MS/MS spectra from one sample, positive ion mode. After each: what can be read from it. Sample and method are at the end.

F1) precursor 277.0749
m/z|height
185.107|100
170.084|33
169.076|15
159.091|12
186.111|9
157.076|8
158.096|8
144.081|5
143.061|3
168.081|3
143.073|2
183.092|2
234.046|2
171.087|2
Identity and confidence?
Likely calcium adduct ion: CaC14H13N4+. tR 1889 s.

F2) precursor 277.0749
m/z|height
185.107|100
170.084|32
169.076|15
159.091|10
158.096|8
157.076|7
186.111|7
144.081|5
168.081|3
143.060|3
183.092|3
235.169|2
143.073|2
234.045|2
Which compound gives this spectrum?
Likely calcium adduct ion: CaC14H13N4+. tR 1890 s.

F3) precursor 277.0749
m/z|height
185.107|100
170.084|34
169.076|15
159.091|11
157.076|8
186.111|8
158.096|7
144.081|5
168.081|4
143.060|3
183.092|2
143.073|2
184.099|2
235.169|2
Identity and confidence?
Likely calcium adduct ion: CaC14H13N4+. tR 1890 s.

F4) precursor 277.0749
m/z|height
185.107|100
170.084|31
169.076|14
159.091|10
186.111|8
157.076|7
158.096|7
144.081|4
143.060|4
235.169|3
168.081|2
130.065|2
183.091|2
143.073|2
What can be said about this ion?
Likely calcium adduct ion: CaC14H13N4+. tR 1891 s.

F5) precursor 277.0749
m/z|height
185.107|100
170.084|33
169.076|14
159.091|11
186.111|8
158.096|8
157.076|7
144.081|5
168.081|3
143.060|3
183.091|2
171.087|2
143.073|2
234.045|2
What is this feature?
Likely calcium adduct ion: CaC14H13N4+. tR 1892 s.

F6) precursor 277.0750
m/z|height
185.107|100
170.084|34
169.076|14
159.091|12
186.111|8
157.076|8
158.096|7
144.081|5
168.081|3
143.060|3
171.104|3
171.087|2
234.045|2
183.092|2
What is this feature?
Likely calcium adduct ion: CaC14H13N4+. tR 1892 s.

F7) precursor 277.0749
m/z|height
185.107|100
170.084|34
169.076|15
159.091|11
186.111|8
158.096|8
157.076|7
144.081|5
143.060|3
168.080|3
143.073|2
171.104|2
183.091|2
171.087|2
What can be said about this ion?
Likely calcium adduct ion: CaC14H13N4+. tR 1893 s.

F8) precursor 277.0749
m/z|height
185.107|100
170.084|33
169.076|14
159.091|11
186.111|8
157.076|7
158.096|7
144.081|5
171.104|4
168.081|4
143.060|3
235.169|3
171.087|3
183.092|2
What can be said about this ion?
Likely calcium adduct ion: CaC14H13N4+. tR 1894 s.

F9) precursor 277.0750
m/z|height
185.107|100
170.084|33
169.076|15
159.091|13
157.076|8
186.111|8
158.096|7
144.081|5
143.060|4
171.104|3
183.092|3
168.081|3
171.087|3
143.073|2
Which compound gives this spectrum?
Likely calcium adduct ion: CaC14H13N4+. tR 1894 s.

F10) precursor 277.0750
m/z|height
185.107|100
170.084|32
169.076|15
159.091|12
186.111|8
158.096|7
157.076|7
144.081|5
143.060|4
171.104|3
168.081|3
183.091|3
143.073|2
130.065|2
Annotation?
Likely calcium adduct ion: CaC14H13N4+. tR 1896 s.

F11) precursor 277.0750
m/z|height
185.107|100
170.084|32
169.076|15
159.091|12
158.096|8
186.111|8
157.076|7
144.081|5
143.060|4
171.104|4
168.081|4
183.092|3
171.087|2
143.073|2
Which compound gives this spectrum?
Likely calcium adduct ion: CaC14H13N4+. tR 1897 s.

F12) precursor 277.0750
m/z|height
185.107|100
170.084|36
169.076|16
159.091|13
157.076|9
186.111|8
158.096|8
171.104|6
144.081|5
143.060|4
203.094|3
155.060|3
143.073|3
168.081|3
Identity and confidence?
Likely calcium adduct ion: CaC14H13N4+. tR 1897 s.

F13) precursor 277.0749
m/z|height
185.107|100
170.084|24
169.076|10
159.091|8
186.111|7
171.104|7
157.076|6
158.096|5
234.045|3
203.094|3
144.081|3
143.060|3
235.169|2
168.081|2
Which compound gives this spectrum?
Likely calcium adduct ion: CaC14H13N4+. tR 1905 s.

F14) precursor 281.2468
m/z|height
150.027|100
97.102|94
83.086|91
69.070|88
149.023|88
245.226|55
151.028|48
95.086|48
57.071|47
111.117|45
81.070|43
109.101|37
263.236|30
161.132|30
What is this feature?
Ion formula probably C18H33O2+. tR 1908 s.
Fragment ions: 57.071: C4H9+; 69.070: C5H9+; 81.070: C6H9+; 83.086: C6H11+; 95.086: C7H11+; 97.102: C7H13+; 109.101: C8H13+; 111.117: C8H15+; 245.226: C18H29+ (2 H2O lost); 263.236: C18H31O+ (H2O lost)

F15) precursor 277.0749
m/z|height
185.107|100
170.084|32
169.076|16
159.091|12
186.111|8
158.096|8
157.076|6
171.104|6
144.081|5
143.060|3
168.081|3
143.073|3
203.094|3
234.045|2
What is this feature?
Likely calcium adduct ion: CaC14H13N4+. tR 1910 s.

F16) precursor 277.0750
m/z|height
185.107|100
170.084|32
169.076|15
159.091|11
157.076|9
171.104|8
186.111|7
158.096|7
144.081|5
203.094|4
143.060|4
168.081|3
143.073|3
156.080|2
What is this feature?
Likely calcium adduct ion: CaC14H13N4+. tR 1911 s.

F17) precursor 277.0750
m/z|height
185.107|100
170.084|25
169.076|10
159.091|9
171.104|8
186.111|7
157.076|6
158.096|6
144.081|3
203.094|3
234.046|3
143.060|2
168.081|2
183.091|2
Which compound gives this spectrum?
Likely calcium adduct ion: CaC14H13N4+. tR 1912 s.

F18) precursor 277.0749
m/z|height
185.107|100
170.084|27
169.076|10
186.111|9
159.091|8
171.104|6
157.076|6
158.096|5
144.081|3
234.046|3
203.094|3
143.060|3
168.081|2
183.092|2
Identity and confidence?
Likely calcium adduct ion: CaC14H13N4+. tR 1918 s.

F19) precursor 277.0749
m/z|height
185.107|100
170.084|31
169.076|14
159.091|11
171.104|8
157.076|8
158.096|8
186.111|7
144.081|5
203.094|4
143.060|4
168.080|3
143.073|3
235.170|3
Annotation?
Likely calcium adduct ion: CaC14H13N4+. tR 1918 s.

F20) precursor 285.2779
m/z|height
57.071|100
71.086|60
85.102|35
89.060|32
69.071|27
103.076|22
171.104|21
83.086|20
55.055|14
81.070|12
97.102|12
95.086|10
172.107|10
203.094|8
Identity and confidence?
Tentatively stearic acid, CCCCCCCCCCCCCCCCCC(=O)O or a related isomer (C18H36O2, [M+H]+). Likely class: Fatty Acyls. tR 1925 s.
Fragment ions: 55.055: C4H7+; 57.071: C4H9+; 69.071: C5H9+; 71.086: C5H11+; 81.070: C6H9+; 83.086: C6H11+; 85.102: C6H13+; 95.086: C7H11+; 97.102: C7H13+; 103.076: C5H11O2+
Chance of each structure for C18H36O2 [M+H]+: stearic acid, CCCCCCCCCCCCCCCCCC(=O)O (0.51); ethyl hexadecanoate, CCCCCCCCCCCCCCCC(=O)OCC (0.06); other (0.43)

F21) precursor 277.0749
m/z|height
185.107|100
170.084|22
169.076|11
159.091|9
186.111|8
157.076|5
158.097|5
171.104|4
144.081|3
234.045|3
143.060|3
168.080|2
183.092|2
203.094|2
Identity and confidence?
Likely calcium adduct ion: CaC14H13N4+. tR 1927 s.

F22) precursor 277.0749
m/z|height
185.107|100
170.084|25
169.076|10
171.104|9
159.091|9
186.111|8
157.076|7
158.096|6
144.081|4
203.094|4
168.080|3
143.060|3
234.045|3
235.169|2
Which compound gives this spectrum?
Likely calcium adduct ion: CaC14H13N4+. tR 1933 s.

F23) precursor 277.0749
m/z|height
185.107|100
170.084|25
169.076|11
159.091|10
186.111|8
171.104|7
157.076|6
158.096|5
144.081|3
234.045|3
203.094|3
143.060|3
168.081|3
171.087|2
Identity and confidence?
Likely calcium adduct ion: CaC14H13N4+. tR 1944 s.

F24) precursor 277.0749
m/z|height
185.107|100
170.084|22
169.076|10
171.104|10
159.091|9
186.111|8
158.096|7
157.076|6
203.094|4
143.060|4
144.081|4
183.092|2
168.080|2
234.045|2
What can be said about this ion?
Likely calcium adduct ion: CaC14H13N4+. tR 1946 s.

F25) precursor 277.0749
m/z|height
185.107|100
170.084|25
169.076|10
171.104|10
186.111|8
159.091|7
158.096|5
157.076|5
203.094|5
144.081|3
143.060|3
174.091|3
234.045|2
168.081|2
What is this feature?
Likely calcium adduct ion: CaC14H13N4+. tR 1951 s.

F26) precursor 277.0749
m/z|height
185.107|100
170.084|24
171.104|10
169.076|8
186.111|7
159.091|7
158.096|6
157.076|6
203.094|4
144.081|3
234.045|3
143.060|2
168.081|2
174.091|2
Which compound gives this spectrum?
Likely calcium adduct ion: CaC14H13N4+. tR 1951 s.

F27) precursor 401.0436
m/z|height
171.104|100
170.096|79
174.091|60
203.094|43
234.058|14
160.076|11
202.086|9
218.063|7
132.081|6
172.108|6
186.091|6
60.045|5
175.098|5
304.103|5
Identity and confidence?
Ion C19H17N2O2S3+, likely [M+H]+ of C19H16N2O2S3; structure open. tR 1953 s.
Fragment ions: 60.045: C2H6NO+; 132.081: C9H10N+; 160.076: C10H10NO+; 170.096: C12H12N+; 174.091: C11H12NO+; 186.091: C12H12NO+; 202.086: C12H12NO2+; 234.058: C12H12NO2S+

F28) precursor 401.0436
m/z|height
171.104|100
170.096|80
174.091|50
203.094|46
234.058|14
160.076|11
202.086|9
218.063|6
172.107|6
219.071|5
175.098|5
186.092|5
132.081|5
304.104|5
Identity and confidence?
Ion C19H17N2O2S3+, likely [M+H]+ of C19H16N2O2S3; structure open. tR 1954 s.
Fragment ions: 132.081: C9H10N+; 160.076: C10H10NO+; 170.096: C12H12N+; 174.091: C11H12NO+; 186.092: C12H12NO+; 202.086: C12H12NO2+; 234.058: C12H12NO2S+

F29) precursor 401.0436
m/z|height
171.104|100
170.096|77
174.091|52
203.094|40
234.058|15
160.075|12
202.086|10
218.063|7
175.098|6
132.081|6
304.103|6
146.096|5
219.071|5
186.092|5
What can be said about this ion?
Ion C19H17N2O2S3+, likely [M+H]+ of C19H16N2O2S3; structure open. tR 1954 s.
Fragment ions: 132.081: C9H10N+; 146.096: C10H12N+; 160.075: C10H10NO+; 170.096: C12H12N+; 174.091: C11H12NO+; 186.092: C12H12NO+; 202.086: C12H12NO2+; 234.058: C12H12NO2S+

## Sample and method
Source given for the study: environmental samples
Run details: method: carbonyl derivatization
Study: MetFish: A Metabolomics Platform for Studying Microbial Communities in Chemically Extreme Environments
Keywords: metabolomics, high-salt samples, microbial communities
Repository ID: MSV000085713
